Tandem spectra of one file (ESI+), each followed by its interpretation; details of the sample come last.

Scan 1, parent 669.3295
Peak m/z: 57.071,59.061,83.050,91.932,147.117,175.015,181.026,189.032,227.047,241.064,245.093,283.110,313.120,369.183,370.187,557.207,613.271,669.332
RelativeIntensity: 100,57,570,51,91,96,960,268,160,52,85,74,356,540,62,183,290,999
annotation: C4H9+,-,C5H7O+,-,C11H15+,C6H8O4P+,C5H10O5P+,C7H10O4P+,C10H12O4P+,C11H14O4P+,C11H18O4P+,C14H20O4P+,C15H22O5P+,C19H30O5P+,-,C26H39O9P2+ loss of C8H16,C30H47O9P2+ loss of C4H8,C34H55O9P2+ (precursor)
Identity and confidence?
C34H55O9P2+; most likely C34H54O9P2 as [M+H]+. No structure assigned. Eluted at 263 s.
Candidates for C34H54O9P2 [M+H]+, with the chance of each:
  COP(=O)(OCC1(CO)COP(=O)(Oc2ccc(C(C)(C)C)cc2C(C)(C)C)OC1)Oc1ccc(C(C)(C)C)cc1C(C)(C)C (in silico) (0.19)
  something else (0.81)

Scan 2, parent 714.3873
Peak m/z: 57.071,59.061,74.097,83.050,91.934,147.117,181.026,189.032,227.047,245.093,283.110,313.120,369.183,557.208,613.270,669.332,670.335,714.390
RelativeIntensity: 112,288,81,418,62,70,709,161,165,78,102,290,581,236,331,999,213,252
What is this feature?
Losses from the precursor: C2H7N to 669.332. By mass alone: 74.097 C4H12N+, 59.061 C2H7N2+, 57.071 C4H9+. No confident formula. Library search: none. Eluted at 264 s.

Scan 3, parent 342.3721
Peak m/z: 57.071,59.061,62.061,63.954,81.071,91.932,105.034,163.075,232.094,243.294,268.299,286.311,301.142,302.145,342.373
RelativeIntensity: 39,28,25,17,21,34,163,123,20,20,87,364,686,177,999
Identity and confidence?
Losses from the precursor: C4H8 to 286.311. By mass alone: 57.071 C4H9+. No confident formula. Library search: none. Eluted at 265 s.

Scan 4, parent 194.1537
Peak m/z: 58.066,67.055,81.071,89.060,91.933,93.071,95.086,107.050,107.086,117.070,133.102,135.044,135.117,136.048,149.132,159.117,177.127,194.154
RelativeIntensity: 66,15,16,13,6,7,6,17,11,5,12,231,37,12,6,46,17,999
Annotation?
C12H20NO+; most likely C12H19NO as [M+H]+. No structure assigned. Eluted at 265 s.

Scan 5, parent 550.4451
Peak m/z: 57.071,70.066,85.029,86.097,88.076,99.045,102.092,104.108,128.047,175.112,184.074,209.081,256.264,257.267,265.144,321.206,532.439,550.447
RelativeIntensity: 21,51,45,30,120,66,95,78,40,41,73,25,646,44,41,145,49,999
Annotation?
Candidate ion formulas, none certain: C33H60NO5+ 0.76. Assuming C33H60NO5+: main product ions: 532.439 C33H58NO4+, 321.206 C19H29O4+, 265.144 C15H21O4+, 256.264 C16H34NO+, 175.112 C12H15O+, 99.045 C5H7O2+, 85.029 C4H5O2+. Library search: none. Eluted at 265 s.

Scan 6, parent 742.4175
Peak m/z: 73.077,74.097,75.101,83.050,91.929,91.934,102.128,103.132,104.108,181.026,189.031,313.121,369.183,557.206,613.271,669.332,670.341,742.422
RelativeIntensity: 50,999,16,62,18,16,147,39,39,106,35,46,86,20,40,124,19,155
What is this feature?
By mass alone: 102.128 C6H16N+, 74.097 C4H12N+, 73.077 C3H9N2+. No confident formula. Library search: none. Eluted at 266 s.

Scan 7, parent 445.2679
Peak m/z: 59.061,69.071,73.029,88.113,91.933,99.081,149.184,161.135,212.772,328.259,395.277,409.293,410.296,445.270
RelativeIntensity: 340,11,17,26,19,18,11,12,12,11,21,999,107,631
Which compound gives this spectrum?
Losses from the precursor: HCl to 409.293. By mass alone: 59.061 C2H7N2+. No confident formula. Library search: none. Eluted at 266 s.

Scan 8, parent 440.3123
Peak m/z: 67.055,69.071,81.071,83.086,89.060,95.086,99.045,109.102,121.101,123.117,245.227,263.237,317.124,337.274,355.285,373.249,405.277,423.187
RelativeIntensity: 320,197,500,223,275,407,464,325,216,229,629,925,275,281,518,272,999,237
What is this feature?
Losses from the precursor: H2O + NH3 to 405.277. Candidate ion formulas, none certain: C23H42N3O5+ 0.67; C21H47NO6P+ 0.31. If right, neutral C23H41N3O5, [M+H]+. Assuming C23H42N3O5+: assigned ions: 405.277 C23H37N2O4+, 373.249 C22H33N2O3+, 355.285 C21H39O4+, 263.237 C18H31O+, 245.227 C18H29+, 123.117 C9H15+, 121.101 C9H13+, 109.102 C8H13+, 99.045 C5H7O2+, 95.086 C7H11+, 83.086 C6H11+, 81.071 C6H9+, 69.071 C5H9+, 67.055 C5H7+. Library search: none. Eluted at 266 s.

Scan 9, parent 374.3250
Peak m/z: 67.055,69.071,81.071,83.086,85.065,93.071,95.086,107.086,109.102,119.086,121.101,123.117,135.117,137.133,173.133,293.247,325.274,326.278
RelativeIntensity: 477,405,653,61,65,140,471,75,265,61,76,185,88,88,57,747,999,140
annotation: C5H7+,C5H9+,C6H9+,C6H11+,C5H9O+,C7H9+,C7H11+,C8H11+,C8H13+,C9H11+,C9H13+,C9H15+,C10H15+,C10H17+,C13H17+,C19H33O2+ loss of C2H11NO2,C20H37O3+ loss of CH7NO,-
Which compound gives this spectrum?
C21H44NO4+; most likely C21H40O4 as [M+NH4]+. No structure assigned. Eluted at 269 s.

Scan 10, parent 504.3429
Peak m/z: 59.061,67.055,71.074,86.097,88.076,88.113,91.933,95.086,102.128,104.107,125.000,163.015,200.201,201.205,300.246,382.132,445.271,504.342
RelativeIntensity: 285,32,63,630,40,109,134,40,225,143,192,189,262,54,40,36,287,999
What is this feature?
Losses from the precursor: C3H9N to 445.271. By mass alone: 104.107 C5H14NO+, 102.128 C6H16N+, 95.086 C7H11+, 88.113 C5H14N+, 88.076 C4H10NO+, 86.097 C5H12N+, 67.055 C5H7+, 59.061 C2H7N2+. Possible markers: 104.107 (choline), 86.097 (leucine or isoleucine immonium). Candidate ion formulas, none certain: C28H46N3O5+ 0.10. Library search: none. Eluted at 270 s.

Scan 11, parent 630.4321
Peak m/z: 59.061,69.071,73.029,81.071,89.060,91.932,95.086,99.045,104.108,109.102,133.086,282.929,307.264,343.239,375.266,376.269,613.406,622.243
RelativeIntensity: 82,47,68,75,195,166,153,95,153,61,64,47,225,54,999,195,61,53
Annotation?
By mass alone: 109.102 C8H13+, 104.108 C5H14NO+, 95.086 C7H11+, 89.060 C4H9O2+, 81.071 C6H9+, 73.029 C3H5O2+, 59.061 C2H7N2+. Possible markers: 104.108 (choline), 89.060 (polyethylene glycol unit). Candidate ion formulas, none certain: C32H60N3O9+ 0.30. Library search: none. Eluted at 270 s.

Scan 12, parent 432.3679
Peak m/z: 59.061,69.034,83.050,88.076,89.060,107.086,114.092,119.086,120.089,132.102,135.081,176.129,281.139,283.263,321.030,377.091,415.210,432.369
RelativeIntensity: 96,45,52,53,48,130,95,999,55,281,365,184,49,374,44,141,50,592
annotation: -,C4H5O+,C5H7O+,C4H10NO+,-,C8H11+,C6H12NO+,C9H11+,-,C6H14NO2+,C9H11O+,C8H18NO3+,-,C18H35O2+ loss of C6H15NO3,-,-,-,C24H50NO5+ (precursor)
Which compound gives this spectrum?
C24H50NO5+; most likely C24H49NO5 as [M+H]+. No structure assigned. Eluted at 270 s.
Candidates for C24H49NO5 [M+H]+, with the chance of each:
  CCCCCCCCCCCCCCCC(=O)OCCN(CCO)CCOCCO (in silico) (0.13)
  CCCCCCCCCCCCCCCC(=O)OCCOCCN(CCO)CCO (in silico) (0.04)
  something else (0.83)

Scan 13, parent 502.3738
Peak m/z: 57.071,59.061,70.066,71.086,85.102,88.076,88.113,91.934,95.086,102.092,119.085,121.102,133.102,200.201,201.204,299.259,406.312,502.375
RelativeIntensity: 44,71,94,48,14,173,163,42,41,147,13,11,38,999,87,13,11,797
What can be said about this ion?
Candidate ion formulas, none certain: C27H52NO7+ 0.53. Assuming C27H52NO7+: peaks explained: 200.201 C12H26NO+, 102.092 C5H12NO+, 95.086 C7H11+, 88.113 C5H14N+, 88.076 C4H10NO+, 71.086 C5H11+, 70.066 C4H8N+, 57.071 C4H9+. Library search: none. Eluted at 271 s.

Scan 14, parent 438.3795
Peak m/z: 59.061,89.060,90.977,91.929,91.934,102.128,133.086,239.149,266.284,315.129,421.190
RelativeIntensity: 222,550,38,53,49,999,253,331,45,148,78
annotation: -,-,-,-,-,-,-,C10H23O6+ loss of C13H29N,-,-,-
What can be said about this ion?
Tentative composition C23H52NO6+. Likely class: Organooxygen compounds. Eluted at 272 s.

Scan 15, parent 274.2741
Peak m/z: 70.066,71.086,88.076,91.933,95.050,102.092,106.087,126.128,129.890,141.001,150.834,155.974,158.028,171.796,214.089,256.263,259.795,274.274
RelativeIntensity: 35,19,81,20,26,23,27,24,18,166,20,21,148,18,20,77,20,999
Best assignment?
The ion is C16H36NO2+. Eluted at 272 s.

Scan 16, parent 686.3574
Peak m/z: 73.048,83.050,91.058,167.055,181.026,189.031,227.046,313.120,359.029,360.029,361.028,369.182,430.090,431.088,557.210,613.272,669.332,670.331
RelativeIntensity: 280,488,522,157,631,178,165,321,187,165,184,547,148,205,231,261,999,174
annotation: -,C5H7O+,-,C5H11O6+,C5H10O5P+,C7H10O4P+,C10H12O4P+,C15H22O5P+,-,-,-,C19H30O5P+,-,-,C26H39O9P2+ loss of C8H19N,C30H47O9P2+ loss of C4H11N,C34H55O9P2+ loss of NH3,C33H54NO9P2+ loss of CH4
What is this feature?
Tentative composition C34H58NO9P2+. Eluted at 273 s.

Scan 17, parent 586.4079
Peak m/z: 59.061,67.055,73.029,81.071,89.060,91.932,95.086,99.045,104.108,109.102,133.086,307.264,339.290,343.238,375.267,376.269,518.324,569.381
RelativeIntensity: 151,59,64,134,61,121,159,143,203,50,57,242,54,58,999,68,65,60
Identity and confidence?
By mass alone: 104.108 C5H14NO+, 95.086 C7H11+, 89.060 C4H9O2+, 81.071 C6H9+, 73.029 C3H5O2+, 67.055 C5H7+, 59.061 C2H7N2+. Possible markers: 104.108 (choline). No confident formula. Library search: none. Eluted at 274 s.

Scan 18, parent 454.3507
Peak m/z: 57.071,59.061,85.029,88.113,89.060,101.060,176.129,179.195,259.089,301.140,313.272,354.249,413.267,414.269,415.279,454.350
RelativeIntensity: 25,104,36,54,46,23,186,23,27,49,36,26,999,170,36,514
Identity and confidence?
By mass alone: 88.113 C5H14N+, 59.061 C2H7N2+. No confident formula. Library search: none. Eluted at 275 s.

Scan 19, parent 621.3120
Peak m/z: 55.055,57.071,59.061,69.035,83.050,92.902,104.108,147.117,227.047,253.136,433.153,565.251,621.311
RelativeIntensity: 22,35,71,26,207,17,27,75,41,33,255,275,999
annotation: C4H7+,C4H9+,-,C4H5O+,C5H7O+,-,-,C11H15+,C10H12O4P+,-,C19H31O7P2+ loss of C14H20,C29H43O7P2+ loss of C4H8,C33H51O7P2+ (precursor)
What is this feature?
Tentative composition C33H51O7P2+. Eluted at 276 s.
Candidates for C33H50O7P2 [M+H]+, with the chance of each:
  CC(C)(C)c1ccc(OP2OCC3(CO2)COP(=O)(Oc2ccc(C(C)(C)C)cc2C(C)(C)C)OC3)c(C(C)(C)C)c1 (0.30)
  something else (0.70)

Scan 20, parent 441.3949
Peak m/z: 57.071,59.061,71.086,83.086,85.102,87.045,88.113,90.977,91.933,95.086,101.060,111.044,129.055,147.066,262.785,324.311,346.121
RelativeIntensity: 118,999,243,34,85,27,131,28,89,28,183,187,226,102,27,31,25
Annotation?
C27H53O4+; most likely C27H52O4 as [M+H]+. No structure assigned. Some main peaks are unassigned, so the spectrum may be mixed. Eluted at 276 s.

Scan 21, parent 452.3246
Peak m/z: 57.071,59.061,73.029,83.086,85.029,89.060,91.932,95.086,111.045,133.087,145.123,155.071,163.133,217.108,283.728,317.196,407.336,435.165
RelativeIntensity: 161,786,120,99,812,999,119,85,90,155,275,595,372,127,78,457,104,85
annotation: C4H9+,-,C3H5O2+,C6H11+,C4H5O2+,C4H9O2+,-,C7H11+,C6H7O2+,C6H13O3+,C8H17O2+,C8H11O3+,C8H19O3+,C10H17O5+,-,-,-,-
Annotation?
Tentatively Bis[2-(2-butoxyethoxy)ethyl] hexandioate, CCCCOCCOCCOC(=O)CCCCC(=O)OCCOCCOCCCC (C22H42O8, [M+NH4]+). Eluted at 276 s.
Candidates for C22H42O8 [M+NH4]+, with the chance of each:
  Bis[2-(2-butoxyethoxy)ethyl] hexandioate, CCCCOCCOCCOC(=O)CCCCC(=O)OCCOCCOCCCC (0.68)
  bis[2-(2-butoxyethoxy)ethyl] 2-propylpropanedioate, CCCCOCCOCCOC(=O)C(CCC)C(=O)OCCOCCOCCCC (0.09)
  bis[2-(2-butoxyethoxy)ethyl] 2-methylpentanedioate, CCCCOCCOCCOC(=O)CCC(C)C(=O)OCCOCCOCCCC (0.04)
  bis[2-(2-butoxyethoxy)ethyl] 3-methylpentanedioate, CCCCOCCOCCOC(=O)CC(C)CC(=O)OCCOCCOCCCC (0.03)
  something else (0.16)

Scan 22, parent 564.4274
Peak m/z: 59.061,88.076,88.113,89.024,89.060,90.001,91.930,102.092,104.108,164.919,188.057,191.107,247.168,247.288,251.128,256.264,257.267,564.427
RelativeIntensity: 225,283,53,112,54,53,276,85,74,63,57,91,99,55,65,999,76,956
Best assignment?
By mass alone: 104.108 C5H14NO+, 89.060 C4H9O2+, 89.024 C3H5O3+, 88.113 C5H14N+, 88.076 C4H10NO+, 59.061 C2H7N2+. No confident formula. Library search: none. Eluted at 277 s.

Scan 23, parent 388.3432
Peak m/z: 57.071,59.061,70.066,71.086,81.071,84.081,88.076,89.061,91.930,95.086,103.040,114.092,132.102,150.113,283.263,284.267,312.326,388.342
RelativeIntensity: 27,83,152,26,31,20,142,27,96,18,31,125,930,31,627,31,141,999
annotation: -,-,C4H8N+,-,-,-,C4H10NO+,-,-,-,-,C6H12NO+,C6H14NO2+,-,C18H35O2+ loss of C4H11NO2,-,C20H42NO+ loss of C2H4O3,C22H46NO4+ (precursor)
What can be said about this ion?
[M+H]+ of C22H45NO4; a weak lead is 2-[bis(2-hydroxyethyl)amino]ethyl hexadecanoate, CCCCCCCCCCCCCCCC(=O)OCCN(CCO)CCO or something close to it. Likely class: Fatty Acyls. Eluted at 279 s.
Candidates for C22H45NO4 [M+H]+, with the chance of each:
  2-[bis(2-hydroxyethyl)amino]ethyl hexadecanoate, CCCCCCCCCCCCCCCC(=O)OCCN(CCO)CCO (0.68)
  something else (0.32)

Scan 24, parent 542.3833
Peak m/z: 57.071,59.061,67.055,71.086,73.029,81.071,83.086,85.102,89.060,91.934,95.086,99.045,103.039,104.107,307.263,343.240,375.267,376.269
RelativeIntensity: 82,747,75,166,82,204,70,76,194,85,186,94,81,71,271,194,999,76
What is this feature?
By mass alone: 104.107 C5H14NO+, 103.039 C4H7O3+, 95.086 C7H11+, 89.060 C4H9O2+, 85.102 C6H13+, 83.086 C6H11+, 81.071 C6H9+, 73.029 C3H5O2+, 71.086 C5H11+, 67.055 C5H7+, 59.061 C2H7N2+, 57.071 C4H9+. Possible markers: 89.060 (polyethylene glycol unit). No confident formula. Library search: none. Eluted at 279 s.

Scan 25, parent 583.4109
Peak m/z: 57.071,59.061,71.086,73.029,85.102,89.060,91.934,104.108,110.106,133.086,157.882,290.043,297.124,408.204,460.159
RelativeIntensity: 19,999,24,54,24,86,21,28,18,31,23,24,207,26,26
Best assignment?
By mass alone: 89.060 C4H9O2+, 73.029 C3H5O2+, 59.061 C2H7N2+. Candidate ion formulas, none certain: C35H55N2O5+ 0.22. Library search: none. Eluted at 279 s.

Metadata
Organism: Homo sapiens
Mass spectrometer: Q-Exactive
Preparation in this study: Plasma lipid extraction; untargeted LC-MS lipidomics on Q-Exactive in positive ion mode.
Material: plasma
Method: positive mode LC-MS, Q-Exactive
Clinical group: early-stage lung cancer
Title: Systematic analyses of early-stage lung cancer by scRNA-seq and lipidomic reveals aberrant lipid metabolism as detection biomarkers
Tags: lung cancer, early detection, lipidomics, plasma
